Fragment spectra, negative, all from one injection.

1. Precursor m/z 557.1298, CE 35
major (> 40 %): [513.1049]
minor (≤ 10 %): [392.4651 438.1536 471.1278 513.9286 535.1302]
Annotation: Tentative formulas, best first: C27H25O13-, score 0.76. The first would be C27H26O13 as [M-H]-. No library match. Retention time: 60.2 min.

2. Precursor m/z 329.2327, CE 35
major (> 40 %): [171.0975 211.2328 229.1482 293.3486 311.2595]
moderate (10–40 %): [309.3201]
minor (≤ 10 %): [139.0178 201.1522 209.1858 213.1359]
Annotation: Ion formula probably C18H33O5-. Much of the strong signal is not assigned to this ion. Retention time: 61.2 min.

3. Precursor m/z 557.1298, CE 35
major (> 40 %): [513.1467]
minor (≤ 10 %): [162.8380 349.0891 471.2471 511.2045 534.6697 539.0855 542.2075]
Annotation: Tentative formulas, best first: C20H30O16P-, score 0.13. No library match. Retention time: 60.2 min.

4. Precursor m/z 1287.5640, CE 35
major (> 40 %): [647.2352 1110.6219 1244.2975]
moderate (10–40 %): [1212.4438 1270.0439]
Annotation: Ion formula probably C70H79N8O16-. This ion alone may not settle the call. Much of the strong signal is not assigned to this ion. Retention time: 60.2 min.

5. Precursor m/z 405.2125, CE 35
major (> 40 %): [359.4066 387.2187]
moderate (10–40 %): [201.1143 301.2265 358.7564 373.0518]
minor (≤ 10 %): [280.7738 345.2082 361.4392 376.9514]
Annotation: Ion formula probably C19H33O9-. Much of the strong signal is not assigned to this ion. Retention time: 60.4 min.

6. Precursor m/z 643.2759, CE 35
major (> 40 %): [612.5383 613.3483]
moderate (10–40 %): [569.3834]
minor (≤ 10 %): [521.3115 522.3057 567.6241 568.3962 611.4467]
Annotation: Ion formula probably C34H43O12-. This scan alone may not settle the call. Much of the strong signal is not assigned to this ion. Retention time: 60.1 min.

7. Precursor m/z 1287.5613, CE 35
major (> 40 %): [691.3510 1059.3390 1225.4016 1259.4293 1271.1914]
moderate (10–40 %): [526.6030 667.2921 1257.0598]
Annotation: Ion formula probably C70H79N8O16-. This ion alone may not settle the call. Much of the strong signal is not assigned to this ion. Retention time: 60.3 min.

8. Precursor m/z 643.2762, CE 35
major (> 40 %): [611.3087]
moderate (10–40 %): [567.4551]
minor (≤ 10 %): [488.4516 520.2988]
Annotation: Ion formula probably C34H43O12-. This scan alone may not settle the call. Much of the strong signal is not assigned to this ion. Retention time: 60.0 min.

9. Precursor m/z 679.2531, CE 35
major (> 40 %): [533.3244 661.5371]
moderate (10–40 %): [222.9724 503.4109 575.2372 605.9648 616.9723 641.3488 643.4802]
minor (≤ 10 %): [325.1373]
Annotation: Ion formula probably C35H40ClN4O8-. This ion alone may not settle the call. Much of the strong signal is not assigned to this ion. Retention time: 60.2 min.

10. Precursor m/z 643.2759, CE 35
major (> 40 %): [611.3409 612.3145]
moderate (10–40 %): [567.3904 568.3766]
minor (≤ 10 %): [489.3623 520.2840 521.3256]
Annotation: Ion formula probably C34H43O12-. This scan alone may not settle the call. Much of the strong signal is not assigned to this ion. Retention time: 60.0 min.

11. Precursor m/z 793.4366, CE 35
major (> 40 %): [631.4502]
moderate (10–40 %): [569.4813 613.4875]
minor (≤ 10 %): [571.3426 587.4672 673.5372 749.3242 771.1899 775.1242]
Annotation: Ion formula probably C42H65O14-. This ion alone may not settle the call. Much of the strong signal is not assigned to this ion. Retention time: 61.3 min.

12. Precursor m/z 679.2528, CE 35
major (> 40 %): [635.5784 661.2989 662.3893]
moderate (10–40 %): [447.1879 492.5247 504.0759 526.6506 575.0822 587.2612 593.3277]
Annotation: Ion formula probably C34H44ClO12-. This ion alone may not settle the call. Much of the strong signal is not assigned to this ion. Retention time: 60.1 min.

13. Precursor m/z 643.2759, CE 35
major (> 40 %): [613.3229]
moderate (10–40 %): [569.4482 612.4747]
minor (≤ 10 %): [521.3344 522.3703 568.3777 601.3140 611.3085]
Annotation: Ion formula probably C34H43O12-. This scan alone may not settle the call. Much of the strong signal is not assigned to this ion. Retention time: 60.0 min.

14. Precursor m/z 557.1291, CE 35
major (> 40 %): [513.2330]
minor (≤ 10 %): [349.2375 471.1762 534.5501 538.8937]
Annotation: Ion formula probably C27H25O13-. This scan alone may not settle the call. Much of the strong signal is not assigned to this ion. Retention time: 60.9 min.

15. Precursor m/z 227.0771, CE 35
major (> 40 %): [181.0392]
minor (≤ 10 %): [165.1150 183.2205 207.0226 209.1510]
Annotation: Ion formula probably C7H15O8-. This ion alone may not settle the call. Much of the strong signal is not assigned to this ion. Retention time: 60.8 min.

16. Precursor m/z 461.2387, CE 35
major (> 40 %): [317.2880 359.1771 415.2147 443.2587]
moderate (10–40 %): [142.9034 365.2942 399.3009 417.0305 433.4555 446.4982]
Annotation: Ion formula probably C22H37O10-. Much of the strong signal is not assigned to this ion. Retention time: 60.4 min.

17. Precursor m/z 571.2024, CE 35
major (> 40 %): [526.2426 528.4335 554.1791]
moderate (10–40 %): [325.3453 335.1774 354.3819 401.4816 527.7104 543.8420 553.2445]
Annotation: Ion formula probably C26H35O14-. This scan alone may not settle the call. Much of the strong signal is not assigned to this ion. Retention time: 59.9 min.

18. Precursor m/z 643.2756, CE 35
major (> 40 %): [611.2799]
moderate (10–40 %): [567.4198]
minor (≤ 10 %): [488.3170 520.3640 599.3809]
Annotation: Ion formula probably C34H43O12-. This scan alone may not settle the call. Much of the strong signal is not assigned to this ion. Retention time: 59.9 min.

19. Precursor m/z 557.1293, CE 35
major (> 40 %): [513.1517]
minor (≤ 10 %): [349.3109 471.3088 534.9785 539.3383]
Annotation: Ion formula probably C27H25O13-. This scan alone may not settle the call. Much of the strong signal is not assigned to this ion. Retention time: 60.8 min.

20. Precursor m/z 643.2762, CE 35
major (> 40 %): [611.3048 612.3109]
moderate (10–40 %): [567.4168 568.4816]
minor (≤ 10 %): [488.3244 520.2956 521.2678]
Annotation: Ion formula probably C34H43O12-. This scan alone may not settle the call. Much of the strong signal is not assigned to this ion. Retention time: 60.0 min.

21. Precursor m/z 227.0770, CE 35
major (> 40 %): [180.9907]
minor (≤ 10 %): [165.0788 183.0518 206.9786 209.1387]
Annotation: Ion formula probably C7H15O8-. This scan alone may not settle the call. Much of the strong signal is not assigned to this ion. Retention time: 61.1 min.

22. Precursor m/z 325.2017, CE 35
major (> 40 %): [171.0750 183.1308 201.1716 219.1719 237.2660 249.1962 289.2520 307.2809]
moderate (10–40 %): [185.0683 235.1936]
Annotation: Ion formula probably C18H29O5-. Much of the strong signal is not assigned to this ion. Retention time: 60.8 min.

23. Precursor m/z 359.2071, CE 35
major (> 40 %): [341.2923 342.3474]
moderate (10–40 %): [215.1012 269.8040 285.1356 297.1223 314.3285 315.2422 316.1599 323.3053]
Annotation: Ion formula probably C18H31O7-. Much of the strong signal is not assigned to this ion. Retention time: 60.7 min.

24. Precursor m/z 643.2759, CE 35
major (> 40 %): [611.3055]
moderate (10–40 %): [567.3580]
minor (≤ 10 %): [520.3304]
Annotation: Ion formula probably C34H43O12-. This scan alone may not settle the call. Much of the strong signal is not assigned to this ion. Retention time: 60.0 min.

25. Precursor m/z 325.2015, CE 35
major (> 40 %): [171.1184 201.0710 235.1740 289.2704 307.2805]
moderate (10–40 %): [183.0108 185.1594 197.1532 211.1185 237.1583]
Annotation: Ion formula probably C18H29O5-. Much of the strong signal is not assigned to this ion. Retention time: 61.0 min.

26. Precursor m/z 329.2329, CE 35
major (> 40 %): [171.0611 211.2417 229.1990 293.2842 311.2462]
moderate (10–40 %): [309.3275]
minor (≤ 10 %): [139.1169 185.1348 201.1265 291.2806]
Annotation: Ion formula probably C18H33O5-. Much of the strong signal is not assigned to this ion. Retention time: 61.3 min.

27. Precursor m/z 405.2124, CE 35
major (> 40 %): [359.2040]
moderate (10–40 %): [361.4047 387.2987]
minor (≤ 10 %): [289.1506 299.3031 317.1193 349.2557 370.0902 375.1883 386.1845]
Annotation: Ion formula probably C19H33O9-. Retention time: 60.4 min.

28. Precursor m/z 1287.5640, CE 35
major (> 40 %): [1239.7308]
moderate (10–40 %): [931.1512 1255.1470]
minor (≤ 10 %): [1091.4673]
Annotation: Ion formula probably C70H79N8O16-. This ion alone may not settle the call. Much of the strong signal is not assigned to this ion. Retention time: 60.2 min.

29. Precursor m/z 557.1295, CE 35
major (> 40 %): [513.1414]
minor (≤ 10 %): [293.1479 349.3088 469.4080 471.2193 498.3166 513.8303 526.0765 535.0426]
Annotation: Mass differences fit CO2 to 513.1414. Tentative formulas, best first: C27H25O13-, score 0.79. The first would be C27H26O13 as [M-H]-. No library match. Retention time: 60.3 min.

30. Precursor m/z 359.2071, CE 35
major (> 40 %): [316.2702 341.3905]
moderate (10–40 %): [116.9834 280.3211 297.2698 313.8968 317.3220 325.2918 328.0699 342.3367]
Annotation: Ion formula probably C18H31O7-. Much of the strong signal is not assigned to this ion. Retention time: 60.6 min.

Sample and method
Listed for the study as a whole: Petroselinum crispum, blank sample
Instrument: LTQ-FT (Thermo Fisher Scientific)
This injection: tissue: shoot; cultivar: Paramount; organism: Petroselinum crispum; treatment: cultivation shelf grown
Dataset: LC-MS analysis of parsley
Repository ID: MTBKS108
